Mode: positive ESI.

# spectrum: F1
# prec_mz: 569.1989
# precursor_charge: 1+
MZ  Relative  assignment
70.0658  7
72.0815  4
84.0814  5
86.0970  8
91.8879  4
189.0526  5  C9H10NaO3+
205.0470  100  C9H10NaO4+
206.0503  14
246.0979  3
249.1120  50  C14H17O4+
419.1554  3
475.7198  3
569.1990  6  C28H34NaO11+ precursor
Interpretation: Ion formula probably C28H34NaO11+. It comes off at 2.8 min.

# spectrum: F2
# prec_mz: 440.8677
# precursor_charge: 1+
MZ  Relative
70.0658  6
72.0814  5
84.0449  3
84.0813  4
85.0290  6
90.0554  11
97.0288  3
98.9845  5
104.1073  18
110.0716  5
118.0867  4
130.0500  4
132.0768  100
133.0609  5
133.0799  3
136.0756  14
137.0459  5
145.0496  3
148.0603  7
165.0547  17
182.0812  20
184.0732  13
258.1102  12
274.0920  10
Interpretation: Reads as inorganic or metal-containing ion. A better scan would help confirm this. It comes off at 0.3 min.

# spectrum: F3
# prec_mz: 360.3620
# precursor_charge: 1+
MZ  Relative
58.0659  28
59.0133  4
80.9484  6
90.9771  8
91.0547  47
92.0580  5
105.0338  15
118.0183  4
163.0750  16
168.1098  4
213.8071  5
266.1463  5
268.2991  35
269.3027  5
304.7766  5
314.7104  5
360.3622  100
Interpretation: The ion is C25H46N+. A better scan would help confirm this. It comes off at 6.0 min.

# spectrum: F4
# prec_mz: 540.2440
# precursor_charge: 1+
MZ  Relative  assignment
54.0702  4
55.0457  5
74.0203  4
86.0970  7
91.8888  6
131.0492  6  C9H7O+
137.0597  100  C8H9O2+
163.0755  17  C10H11O2+
177.0910  13  C11H13O2+
181.0496  17  C9H9O4+
181.0858  11  C10H13O3+
313.7077  5
337.9519  5
Interpretation: Ion C26H38NO11+, likely [M+NH4]+ of C26H34O11; structure open. It comes off at 3.0 min.

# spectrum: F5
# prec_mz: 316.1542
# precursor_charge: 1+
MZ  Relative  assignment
70.0658  10  C4H8N+
72.0814  26  C4H10N+
87.0444  17  C4H7O2+
171.1492  11
187.0755  6  C12H11O2+ (loss of C6H11NO2)
199.1441  4
213.0916  4  C14H13O2+ (loss of C4H9NO2)
214.8110  3
241.1095  5
256.1331  13  C16H18NO2+ (loss of C2H4O2)
276.2820  3
298.1435  100  C18H20NO3+ (loss of H2O)
299.1469  25
316.1543  67  C18H22NO4+ precursor
Interpretation: Tentatively oxycodone, COc1ccc2c3c1OC1C(=O)CCC4(O)C(C2)N(C)CCC314 (C18H21NO4, [M+H]+). Class: Phenanthrenes and derivatives. It comes off at 1.9 min.
Structure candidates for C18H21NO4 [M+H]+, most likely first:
51% oxycodone, COc1ccc2c3c1OC1C(=O)CCC4(O)C(C2)N(C)CCC314
15% COc1cc2c(c3c1O3)CC1N(C)CCC23CC(=O)CCC13O
4% COc1ccc2c3c1OCC1C(=O)CCC4(O)C(C2)NCCC314
4% CC1CC(=O)C2Oc3c(O)ccc4c3C23CCN(C)C(C4)C13O
26% something else

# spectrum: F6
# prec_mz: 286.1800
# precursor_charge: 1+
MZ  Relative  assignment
55.0505  4
73.1055  4
80.0715  5
80.9485  4
82.9456  8
90.9772  8
91.0548  16  C7H7+ (loss of C11H17NO2)
131.0494  8  C9H7O+ (loss of C9H17NO)
142.0907  4
159.1958  5
169.1178  4
170.0966  10  C12H12N+ (loss of C6H12O2)
212.2502  5
216.1024  7  C13H14NO2+ (loss of C5H10)
240.1746  30  C17H22N+ (loss of CH2O2)
286.1800  100  C18H24NO2+ precursor
Interpretation: Ion C18H24NO2+, likely [M+H]+ of C18H23NO2; structure open. It comes off at 5.5 min.

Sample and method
Organism: Homo sapiens
Acquired on: Q Exactive
Study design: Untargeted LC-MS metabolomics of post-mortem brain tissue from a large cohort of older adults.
Material: brain tissue
Title: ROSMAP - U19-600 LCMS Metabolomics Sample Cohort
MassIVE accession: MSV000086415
